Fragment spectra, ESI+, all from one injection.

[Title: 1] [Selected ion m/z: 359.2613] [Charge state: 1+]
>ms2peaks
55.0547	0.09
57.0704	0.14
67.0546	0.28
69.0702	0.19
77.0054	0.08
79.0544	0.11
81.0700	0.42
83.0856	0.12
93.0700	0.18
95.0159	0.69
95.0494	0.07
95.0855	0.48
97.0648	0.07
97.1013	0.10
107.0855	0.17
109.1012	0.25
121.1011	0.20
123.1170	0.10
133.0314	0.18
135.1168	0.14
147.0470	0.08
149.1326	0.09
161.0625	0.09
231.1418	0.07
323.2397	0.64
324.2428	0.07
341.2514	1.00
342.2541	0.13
Tentative formulas, best first: C20H39O3S+, score 0.71. Losses from the precursor: H2O to 341.2514, 2 H2O to 323.2397. By mass alone: 121.1011 C9H13+, 109.1012 C8H13+, 107.0855 C8H11+, 95.0855 C7H11+, 93.0700 C7H9+, 81.0700 C6H9+, 69.0702 C5H9+, 67.0546 C5H7+. Retention 149 s.

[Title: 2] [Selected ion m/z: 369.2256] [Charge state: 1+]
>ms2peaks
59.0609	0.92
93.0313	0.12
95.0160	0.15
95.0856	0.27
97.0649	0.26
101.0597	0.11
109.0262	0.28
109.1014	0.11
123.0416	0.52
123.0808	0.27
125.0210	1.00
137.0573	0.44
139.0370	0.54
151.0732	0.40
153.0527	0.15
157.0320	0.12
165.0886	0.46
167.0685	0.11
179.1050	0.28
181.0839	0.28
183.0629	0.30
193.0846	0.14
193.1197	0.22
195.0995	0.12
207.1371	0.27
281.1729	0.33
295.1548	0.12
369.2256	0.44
Best ion formula, uncertain: C18H34NaO6+. Confidence 0.56. Retention 141 s.
Possible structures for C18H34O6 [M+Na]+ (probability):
  Sorbitan monolaurate, CCCCCCCCCCCC(=O)OCC(O)C1OCC(O)C1O: 47%
  something else: 53%

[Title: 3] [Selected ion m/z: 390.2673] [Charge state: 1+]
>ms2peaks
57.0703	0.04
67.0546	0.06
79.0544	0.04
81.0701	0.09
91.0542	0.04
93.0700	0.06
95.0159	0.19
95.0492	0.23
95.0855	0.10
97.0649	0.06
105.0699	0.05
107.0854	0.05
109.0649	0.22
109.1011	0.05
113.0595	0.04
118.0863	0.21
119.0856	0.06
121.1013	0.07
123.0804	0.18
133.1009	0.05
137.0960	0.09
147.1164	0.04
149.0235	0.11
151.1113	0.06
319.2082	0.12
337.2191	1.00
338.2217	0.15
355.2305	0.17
Tentative formulas, best first: C20H40NO4S+, score 0.88. Top candidate: [M+H]+ of C20H39NO4S. Losses from the precursor: H2O + NH3 to 355.2305. By mass alone: 123.0804 C8H11O+, 121.1013 C9H13+, 118.0863 C5H12NO2+, 109.0649 C7H9O+, 97.0649 C6H9O+, 95.0855 C7H11+, 95.0492 C6H7O+, 81.0701 C6H9+. Retention 138 s.

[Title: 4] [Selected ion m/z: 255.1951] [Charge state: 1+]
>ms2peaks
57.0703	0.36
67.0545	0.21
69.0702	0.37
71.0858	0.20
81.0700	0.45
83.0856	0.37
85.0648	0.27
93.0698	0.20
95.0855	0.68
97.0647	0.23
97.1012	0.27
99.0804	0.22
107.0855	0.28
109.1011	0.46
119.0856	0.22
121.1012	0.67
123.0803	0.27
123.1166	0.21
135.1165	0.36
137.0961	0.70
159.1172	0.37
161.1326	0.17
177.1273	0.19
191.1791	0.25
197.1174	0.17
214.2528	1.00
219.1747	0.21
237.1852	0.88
The ion is C15H27O3+. Confidence 1.00. Retention 146 s.

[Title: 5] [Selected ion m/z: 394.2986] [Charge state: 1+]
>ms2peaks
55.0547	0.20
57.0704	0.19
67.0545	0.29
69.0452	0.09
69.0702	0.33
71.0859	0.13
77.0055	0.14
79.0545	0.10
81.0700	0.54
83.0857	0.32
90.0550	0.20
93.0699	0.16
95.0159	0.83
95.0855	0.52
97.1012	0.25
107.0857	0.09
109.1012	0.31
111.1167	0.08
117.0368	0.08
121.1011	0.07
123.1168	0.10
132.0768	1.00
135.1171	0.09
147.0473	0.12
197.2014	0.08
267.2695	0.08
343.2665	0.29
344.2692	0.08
By mass alone: 109.1012 C8H13+, 97.1012 C7H13+, 95.0855 C7H11+, 83.0857 C6H11+, 81.0700 C6H9+, 69.0702 C5H9+, 67.0545 C5H7+, 55.0547 C4H7+. Retention 150 s.

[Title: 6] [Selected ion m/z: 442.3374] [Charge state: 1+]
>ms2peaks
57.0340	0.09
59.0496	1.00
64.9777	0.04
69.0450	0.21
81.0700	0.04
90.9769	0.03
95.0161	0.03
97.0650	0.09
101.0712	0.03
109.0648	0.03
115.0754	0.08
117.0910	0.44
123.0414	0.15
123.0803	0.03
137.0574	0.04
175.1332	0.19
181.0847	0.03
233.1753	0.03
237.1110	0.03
[M+NH4]+ of C21H44O8, probably PPG (7), CC(O)COC(C)COC(C)COC(C)COC(C)COC(C)COC(C)CO. Likely class: Organooxygen compounds. Confidence 0.81. Retention 137 s.
Possible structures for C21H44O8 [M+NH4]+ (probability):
  PPG (7), CC(O)COC(C)COC(C)COC(C)COC(C)COC(C)COC(C)CO: 81%
  CC(O)COCC(C)OCC(C)OCC(C)OCC(C)OCC(C)OCC(C)O: 3%
  something else: 16%

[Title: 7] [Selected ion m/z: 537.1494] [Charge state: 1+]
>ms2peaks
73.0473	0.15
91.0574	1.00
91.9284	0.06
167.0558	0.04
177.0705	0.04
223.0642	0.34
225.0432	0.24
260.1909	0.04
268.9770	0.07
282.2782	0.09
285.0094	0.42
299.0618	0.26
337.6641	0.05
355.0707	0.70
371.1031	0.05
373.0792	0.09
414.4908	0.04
Likely siloxane background ion. Confidence 0.95. Retention 167 s.

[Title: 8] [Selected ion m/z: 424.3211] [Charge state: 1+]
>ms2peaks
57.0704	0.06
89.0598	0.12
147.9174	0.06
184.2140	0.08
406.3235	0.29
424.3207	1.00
By mass alone: 89.0598 C4H9O2+, 57.0704 C4H9+. Retention 173 s.

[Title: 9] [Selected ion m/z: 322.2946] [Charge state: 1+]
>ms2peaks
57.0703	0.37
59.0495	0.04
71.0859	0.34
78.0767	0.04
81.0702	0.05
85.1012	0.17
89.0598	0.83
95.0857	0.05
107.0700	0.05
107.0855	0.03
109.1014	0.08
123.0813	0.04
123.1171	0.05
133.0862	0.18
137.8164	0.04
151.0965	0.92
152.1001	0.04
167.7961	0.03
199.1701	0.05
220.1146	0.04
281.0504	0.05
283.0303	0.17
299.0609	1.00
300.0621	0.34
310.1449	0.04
C17H40NO4+; most likely C17H36O4 as [M+NH4]+. No structure assigned. Likely class: Organooxygen compounds. Confidence 0.95. Retention 160 s.
Possible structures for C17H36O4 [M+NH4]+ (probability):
  2-[2-(2-undecoxyethoxy)ethoxy]ethanol, CCCCCCCCCCCOCCOCCOCCO: 49%
  2-[2-[2-(8-methyldecoxy)ethoxy]ethoxy]ethanol, CCC(C)CCCCCCCOCCOCCOCCO: 6%
  2-[2-[2-(9-methyldecoxy)ethoxy]ethoxy]ethanol, CC(C)CCCCCCCCOCCOCCOCCO: 5%
  something else: 40%

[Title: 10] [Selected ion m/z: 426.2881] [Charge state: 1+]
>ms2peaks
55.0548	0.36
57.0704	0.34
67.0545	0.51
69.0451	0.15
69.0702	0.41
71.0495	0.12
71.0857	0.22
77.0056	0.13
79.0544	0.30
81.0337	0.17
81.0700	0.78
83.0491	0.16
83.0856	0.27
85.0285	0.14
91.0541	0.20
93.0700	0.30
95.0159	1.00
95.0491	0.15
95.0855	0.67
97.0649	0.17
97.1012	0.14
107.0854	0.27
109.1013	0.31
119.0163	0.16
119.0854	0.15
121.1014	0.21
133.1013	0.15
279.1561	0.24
Tentative formulas, best first: C20H44NO6S+, score 0.10. By mass alone: 109.1013 C8H13+, 95.0855 C7H11+, 81.0700 C6H9+, 79.0544 C6H7+, 69.0702 C5H9+, 67.0545 C5H7+, 57.0704 C4H9+, 55.0548 C4H7+. Retention 137 s.

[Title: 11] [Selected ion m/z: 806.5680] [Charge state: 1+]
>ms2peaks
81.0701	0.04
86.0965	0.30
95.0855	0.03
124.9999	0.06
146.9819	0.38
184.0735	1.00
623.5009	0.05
Best ion formula, uncertain: C44H82NNaO8P+. Likely class: Glycerophospholipids. Confidence 0.60. Retention 169 s.

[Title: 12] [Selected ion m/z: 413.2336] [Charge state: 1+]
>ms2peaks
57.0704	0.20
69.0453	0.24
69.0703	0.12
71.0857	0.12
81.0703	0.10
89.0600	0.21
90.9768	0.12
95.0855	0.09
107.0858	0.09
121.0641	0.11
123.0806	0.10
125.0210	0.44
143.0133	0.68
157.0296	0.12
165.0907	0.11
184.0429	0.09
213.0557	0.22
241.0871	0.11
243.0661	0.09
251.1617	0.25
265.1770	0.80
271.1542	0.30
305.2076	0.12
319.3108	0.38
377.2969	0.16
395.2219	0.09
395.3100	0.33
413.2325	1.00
Losses from the precursor: H2O to 395.2219. By mass alone: 123.0806 C8H11O+, 107.0858 C8H11+, 89.0600 C4H9O2+, 81.0703 C6H9+, 71.0857 C5H11+, 69.0703 C5H9+, 69.0453 C3H5N2+, 57.0704 C4H9+. Retention 148 s.

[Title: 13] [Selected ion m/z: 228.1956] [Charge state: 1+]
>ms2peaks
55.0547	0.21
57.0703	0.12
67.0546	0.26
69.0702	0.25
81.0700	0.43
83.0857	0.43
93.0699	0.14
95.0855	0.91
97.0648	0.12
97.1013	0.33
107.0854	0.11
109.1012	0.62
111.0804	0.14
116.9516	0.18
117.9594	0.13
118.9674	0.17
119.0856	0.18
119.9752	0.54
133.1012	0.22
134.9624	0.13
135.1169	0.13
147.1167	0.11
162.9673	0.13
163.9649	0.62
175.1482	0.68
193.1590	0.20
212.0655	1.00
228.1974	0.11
The ion is C13H26NO2+. Confidence 0.99. Retention 141 s.

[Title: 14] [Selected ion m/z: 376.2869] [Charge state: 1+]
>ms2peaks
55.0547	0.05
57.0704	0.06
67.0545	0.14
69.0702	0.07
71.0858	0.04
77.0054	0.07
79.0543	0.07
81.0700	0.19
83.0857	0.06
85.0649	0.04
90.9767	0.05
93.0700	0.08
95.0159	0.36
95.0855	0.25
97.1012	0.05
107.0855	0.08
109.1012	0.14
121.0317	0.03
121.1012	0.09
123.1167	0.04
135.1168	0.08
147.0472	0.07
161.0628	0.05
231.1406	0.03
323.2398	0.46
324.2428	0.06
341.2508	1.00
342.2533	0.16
Tentative formulas, best first: C20H42NO3S+, score 0.32. Losses from the precursor: H2O + NH3 to 341.2508. By mass alone: 135.1168 C10H15+, 121.1012 C9H13+, 109.1012 C8H13+, 107.0855 C8H11+, 95.0855 C7H11+, 93.0700 C7H9+, 81.0700 C6H9+, 67.0545 C5H7+. Retention 144 s.

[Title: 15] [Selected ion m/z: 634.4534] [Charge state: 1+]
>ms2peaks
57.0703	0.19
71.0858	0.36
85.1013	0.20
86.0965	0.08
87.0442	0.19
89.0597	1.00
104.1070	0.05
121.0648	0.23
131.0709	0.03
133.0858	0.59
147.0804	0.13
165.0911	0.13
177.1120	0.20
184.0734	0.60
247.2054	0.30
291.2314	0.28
By mass alone: 133.0858 C6H13O3+, 121.0648 C8H9O+, 89.0597 C4H9O2+, 87.0442 C4H7O2+, 86.0965 C5H12N+, 85.1013 C6H13+, 71.0858 C5H11+, 57.0703 C4H9+. Retention 157 s.

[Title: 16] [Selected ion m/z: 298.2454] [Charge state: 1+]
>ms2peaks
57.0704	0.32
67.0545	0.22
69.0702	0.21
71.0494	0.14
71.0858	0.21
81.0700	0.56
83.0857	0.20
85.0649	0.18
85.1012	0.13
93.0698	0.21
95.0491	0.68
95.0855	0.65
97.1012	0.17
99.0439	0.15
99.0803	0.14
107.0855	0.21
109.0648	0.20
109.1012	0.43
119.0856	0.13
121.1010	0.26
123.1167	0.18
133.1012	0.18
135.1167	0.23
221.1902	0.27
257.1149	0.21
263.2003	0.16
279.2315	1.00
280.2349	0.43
A weak lead: FA 18:2;O, C18H32O3, [M+H]+. What was isolated is the M+1 isotope of that ion. Confidence 0.50. Retention 147 s.

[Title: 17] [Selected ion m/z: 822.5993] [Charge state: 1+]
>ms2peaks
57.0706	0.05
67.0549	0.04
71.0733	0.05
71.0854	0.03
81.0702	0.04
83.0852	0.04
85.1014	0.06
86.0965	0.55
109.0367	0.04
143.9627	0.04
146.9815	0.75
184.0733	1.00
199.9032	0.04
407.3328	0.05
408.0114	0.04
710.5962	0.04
Best ion formula, uncertain: C47H85NO8P+. Retention 174 s.

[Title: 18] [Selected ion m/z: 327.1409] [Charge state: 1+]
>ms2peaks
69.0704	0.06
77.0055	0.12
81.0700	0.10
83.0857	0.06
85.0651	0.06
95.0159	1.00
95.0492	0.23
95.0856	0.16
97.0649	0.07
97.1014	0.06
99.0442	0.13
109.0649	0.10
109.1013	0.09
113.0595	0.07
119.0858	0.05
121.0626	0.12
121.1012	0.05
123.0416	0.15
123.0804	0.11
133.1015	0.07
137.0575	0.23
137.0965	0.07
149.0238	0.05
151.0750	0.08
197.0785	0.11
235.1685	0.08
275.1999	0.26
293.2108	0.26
Best ion formula, uncertain: C14H24NaO7+. This scan alone may not settle the call. Retention 139 s.

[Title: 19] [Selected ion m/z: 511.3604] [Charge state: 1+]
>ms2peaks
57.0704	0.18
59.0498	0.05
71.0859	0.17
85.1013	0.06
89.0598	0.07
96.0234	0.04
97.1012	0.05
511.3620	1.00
Tentative formulas, best first: C27H52NaO7+, score 0.36; C29H51O7+, score 0.15; C33H51O2S+, score 0.11. By mass alone: 97.1012 C7H13+, 89.0598 C4H9O2+, 85.1013 C6H13+, 71.0859 C5H11+, 59.0498 C3H7O+, 57.0704 C4H9+. Retention 170 s.
